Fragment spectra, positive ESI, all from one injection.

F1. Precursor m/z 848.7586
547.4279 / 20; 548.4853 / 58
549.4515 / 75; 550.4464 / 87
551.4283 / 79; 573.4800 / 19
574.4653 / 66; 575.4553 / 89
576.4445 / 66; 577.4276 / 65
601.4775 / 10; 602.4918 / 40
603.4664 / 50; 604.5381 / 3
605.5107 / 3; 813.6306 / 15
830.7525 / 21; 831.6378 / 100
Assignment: Tentative composition C53H100NO6+. What was isolated is the M+2 isotope of that ion. Eluted at 27.1 min.

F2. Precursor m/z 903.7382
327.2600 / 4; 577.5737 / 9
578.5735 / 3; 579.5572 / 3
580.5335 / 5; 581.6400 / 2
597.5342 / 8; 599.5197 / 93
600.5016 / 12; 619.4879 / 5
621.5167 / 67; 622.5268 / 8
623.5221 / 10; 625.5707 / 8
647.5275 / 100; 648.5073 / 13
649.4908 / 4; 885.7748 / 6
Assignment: Ion formula C57H100NaO6+; adduct and structure open. This scan alone may not settle the call. Eluted at 27.5 min.

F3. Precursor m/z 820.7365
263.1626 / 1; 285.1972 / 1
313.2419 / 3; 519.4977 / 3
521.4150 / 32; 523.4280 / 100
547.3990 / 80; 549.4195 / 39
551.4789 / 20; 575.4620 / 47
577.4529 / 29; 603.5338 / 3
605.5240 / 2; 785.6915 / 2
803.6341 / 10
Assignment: Ion formula C51H98NO6+; adduct and structure open. This scan alone may not settle the call. Some main peaks are unassigned, so the spectrum may be mixed. Eluted at 27.3 min.

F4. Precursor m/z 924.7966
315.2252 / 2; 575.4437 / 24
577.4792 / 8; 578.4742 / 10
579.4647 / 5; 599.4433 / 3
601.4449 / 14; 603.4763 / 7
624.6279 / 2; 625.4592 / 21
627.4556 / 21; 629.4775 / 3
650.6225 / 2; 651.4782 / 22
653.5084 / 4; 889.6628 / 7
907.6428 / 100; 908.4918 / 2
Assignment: Tentative composition C59H106NO6+. This scan alone may not settle the call. Some main peaks are unassigned, so the spectrum may be mixed. Eluted at 27.4 min.

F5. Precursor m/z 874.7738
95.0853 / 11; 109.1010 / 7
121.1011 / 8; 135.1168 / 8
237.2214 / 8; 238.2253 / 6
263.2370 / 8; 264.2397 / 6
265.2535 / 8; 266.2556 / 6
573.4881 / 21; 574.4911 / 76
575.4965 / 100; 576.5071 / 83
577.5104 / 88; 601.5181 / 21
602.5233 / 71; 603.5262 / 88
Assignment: Tentative composition C55H102NO6+. What was isolated is the M+2 isotope of that ion. Eluted at 27.1 min.

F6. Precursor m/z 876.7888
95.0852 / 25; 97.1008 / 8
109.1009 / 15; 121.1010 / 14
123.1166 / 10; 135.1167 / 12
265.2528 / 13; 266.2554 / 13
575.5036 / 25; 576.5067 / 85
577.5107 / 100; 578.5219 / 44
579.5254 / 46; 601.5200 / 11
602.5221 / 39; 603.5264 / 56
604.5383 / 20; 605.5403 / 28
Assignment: Tentative composition C55H104NO6+. What was isolated is the M+2 isotope of that ion. Eluted at 27.6 min.

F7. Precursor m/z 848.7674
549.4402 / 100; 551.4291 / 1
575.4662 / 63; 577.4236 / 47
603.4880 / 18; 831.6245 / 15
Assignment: Tentative composition C53H102NO6+. Some main peaks are unassigned, so the spectrum may be mixed. Eluted at 27.5 min.

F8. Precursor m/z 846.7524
243.3024 / 4; 261.2263 / 6
313.2848 / 7; 317.3823 / 1
523.5467 / 5 "C35H71O2+"; 545.5271 / 2
547.4989 / 20; 549.5194 / 49
551.5279 / 100; 573.5098 / 98 "C34H69O6+"
575.5184 / 35; 577.5176 / 18 "C37H69O4+"
601.5374 / 12 "C36H73O6+"; 603.5701 / 5 "C40H75O3+"
605.5783 / 2; 811.7156 / 22 "C53H95O5+ loss of H2O + NH3"
829.1339 / 6; 829.7574 / 51
Assignment: Ion formula C53H100NO6+; adduct and structure open. Class: Glycerolipids. This scan alone may not settle the call. Estimated probability 0.90. Eluted at 27.4 min.

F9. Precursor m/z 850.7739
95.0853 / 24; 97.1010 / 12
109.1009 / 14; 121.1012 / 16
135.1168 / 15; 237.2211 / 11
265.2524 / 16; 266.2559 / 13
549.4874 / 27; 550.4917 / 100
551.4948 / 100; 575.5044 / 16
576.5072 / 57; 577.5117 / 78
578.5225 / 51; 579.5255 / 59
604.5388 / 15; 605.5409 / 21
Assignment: Ion formula C53H102NO6+; adduct and structure open. What was isolated is the M+2 isotope of that ion. Eluted at 27.5 min.

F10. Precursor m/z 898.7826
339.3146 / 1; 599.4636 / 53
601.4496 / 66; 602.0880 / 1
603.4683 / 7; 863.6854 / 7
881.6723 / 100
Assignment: Tentative composition C57H104NO6+. Eluted at 27.2 min.

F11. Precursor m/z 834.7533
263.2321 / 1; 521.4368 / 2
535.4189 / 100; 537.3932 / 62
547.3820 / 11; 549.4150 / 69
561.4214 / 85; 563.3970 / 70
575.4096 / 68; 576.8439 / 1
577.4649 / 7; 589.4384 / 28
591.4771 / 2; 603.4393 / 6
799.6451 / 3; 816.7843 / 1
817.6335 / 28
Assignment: Ion formula C52H100NO6+; adduct and structure open. This scan alone may not settle the call. Some main peaks are unassigned, so the spectrum may be mixed. Eluted at 27.3 min.

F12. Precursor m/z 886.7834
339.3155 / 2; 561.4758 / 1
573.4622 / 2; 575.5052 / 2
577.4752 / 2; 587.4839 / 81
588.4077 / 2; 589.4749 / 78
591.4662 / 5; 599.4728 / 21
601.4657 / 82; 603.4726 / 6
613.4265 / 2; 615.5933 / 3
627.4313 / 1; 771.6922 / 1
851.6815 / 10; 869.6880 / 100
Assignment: Tentative composition C56H104NO6+. Some main peaks are unassigned, so the spectrum may be mixed. Eluted at 27.4 min.

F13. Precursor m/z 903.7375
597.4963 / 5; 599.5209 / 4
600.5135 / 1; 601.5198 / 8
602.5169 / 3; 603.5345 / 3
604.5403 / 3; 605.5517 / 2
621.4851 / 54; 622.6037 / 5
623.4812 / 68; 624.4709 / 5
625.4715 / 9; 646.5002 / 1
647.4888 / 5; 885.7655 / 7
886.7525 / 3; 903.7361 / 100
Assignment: Ion formula C57H100NaO6+; adduct and structure open. This scan alone may not settle the call. Eluted at 27.3 min.

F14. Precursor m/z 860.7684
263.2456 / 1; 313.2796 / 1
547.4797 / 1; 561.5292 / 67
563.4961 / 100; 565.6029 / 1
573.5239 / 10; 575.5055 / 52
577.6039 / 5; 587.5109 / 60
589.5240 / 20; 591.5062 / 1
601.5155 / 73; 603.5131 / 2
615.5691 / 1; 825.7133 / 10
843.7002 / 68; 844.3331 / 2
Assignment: Ion formula C54H102NO6+; adduct and structure open. Eluted at 27.4 min.

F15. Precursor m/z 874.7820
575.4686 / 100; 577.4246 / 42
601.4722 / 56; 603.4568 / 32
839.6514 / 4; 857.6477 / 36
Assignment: Ion formula C55H104NO6+; adduct and structure open. This scan alone may not settle the call. Some main peaks are unassigned, so the spectrum may be mixed. Eluted at 27.6 min.

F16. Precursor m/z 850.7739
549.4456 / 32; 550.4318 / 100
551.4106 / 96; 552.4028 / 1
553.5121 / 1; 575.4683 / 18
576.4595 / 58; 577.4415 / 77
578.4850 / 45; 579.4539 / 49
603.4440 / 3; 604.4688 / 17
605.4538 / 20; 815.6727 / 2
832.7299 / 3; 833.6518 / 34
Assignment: Tentative composition C53H102NO6+. What was isolated is the M+2 isotope of that ion. Eluted at 27.5 min.

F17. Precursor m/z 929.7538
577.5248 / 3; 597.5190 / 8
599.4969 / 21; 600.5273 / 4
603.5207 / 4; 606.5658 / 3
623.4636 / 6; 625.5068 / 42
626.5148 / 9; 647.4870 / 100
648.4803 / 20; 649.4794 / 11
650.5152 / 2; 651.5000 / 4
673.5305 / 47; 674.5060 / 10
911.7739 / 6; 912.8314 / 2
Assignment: Ion formula C59H102NaO6+; adduct and structure open. This scan alone may not settle the call. Some main peaks are unassigned, so the spectrum may be mixed. Eluted at 27.5 min.

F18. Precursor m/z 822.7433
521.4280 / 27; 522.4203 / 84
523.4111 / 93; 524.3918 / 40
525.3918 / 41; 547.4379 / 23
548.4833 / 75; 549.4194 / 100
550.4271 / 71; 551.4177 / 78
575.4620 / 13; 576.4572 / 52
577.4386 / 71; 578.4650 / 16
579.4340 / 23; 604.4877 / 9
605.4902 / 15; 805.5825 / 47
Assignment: Tentative composition C51H98NO6+. What was isolated is the M+2 isotope of that ion. Eluted at 27.1 min.

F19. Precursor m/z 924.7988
269.2709 / 3; 287.2136 / 6
295.2186 / 1; 313.2404 / 4
339.2563 / 5; 341.3778 / 1
369.3293 / 2; 575.5654 / 5
577.4810 / 24 "C36H65O5+"; 601.5035 / 11 "C38H67NO4+•"
603.4963 / 100 "C38H67O5+"; 623.4781 / 4
625.4850 / 47 "C40H65O5+"; 627.4878 / 6
651.5045 / 26; 653.4781 / 1
889.7369 / 6; 907.7037 / 95
Assignment: Tentative composition C59H106NO6+. Eluted at 27.5 min.

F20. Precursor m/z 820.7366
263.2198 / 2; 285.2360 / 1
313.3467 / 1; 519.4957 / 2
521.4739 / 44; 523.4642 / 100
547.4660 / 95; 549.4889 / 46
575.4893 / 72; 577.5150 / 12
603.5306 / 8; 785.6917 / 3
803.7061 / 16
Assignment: Ion formula C51H98NO6+; adduct and structure open. Eluted at 27.2 min.

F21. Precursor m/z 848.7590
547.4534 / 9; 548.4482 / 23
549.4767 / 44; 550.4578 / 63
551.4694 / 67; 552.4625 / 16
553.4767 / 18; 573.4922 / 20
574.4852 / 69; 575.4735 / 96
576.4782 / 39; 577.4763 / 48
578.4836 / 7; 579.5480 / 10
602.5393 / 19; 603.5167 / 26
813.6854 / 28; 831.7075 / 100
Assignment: Ion formula C53H100NO6+; adduct and structure open. What was isolated is the M+2 isotope of that ion. Eluted at 27.3 min.

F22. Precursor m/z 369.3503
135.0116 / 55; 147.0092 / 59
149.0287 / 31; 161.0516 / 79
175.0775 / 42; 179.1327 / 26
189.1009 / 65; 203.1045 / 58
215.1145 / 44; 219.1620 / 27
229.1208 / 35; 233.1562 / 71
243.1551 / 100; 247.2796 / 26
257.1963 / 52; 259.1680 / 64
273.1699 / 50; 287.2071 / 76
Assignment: Ion formula C27H45+; adduct and structure open. This scan alone may not settle the call. Some main peaks are unassigned, so the spectrum may be mixed. Eluted at 27.5 min.

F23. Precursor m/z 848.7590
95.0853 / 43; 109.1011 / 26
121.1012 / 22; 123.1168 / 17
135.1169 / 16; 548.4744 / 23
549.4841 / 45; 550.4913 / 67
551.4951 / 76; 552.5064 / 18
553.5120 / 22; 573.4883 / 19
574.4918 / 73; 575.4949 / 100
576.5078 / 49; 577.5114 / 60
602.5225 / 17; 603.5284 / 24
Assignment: Ion formula C53H100NO6+; adduct and structure open. What was isolated is the M+2 isotope of that ion. Eluted at 27.3 min.

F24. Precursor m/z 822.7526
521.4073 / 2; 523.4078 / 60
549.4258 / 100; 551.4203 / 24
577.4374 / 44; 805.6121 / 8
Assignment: Tentative composition C51H100NO6+. This scan alone may not settle the call. Some main peaks are unassigned, so the spectrum may be mixed. Eluted at 27.5 min.

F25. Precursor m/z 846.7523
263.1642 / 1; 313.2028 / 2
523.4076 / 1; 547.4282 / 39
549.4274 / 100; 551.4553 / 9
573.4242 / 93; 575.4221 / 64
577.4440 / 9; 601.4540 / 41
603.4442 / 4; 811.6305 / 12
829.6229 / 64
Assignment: Ion formula C53H100NO6+; adduct and structure open. This scan alone may not settle the call. Some main peaks are unassigned, so the spectrum may be mixed. Eluted at 27.2 min.

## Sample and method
Instrument: LTQ Velos ETD
Study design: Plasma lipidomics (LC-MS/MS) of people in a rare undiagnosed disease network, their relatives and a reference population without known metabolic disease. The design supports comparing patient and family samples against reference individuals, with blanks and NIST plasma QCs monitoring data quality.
Run type: pooled QC
Method: LC-MS/MS lipidomics positive mode
Project: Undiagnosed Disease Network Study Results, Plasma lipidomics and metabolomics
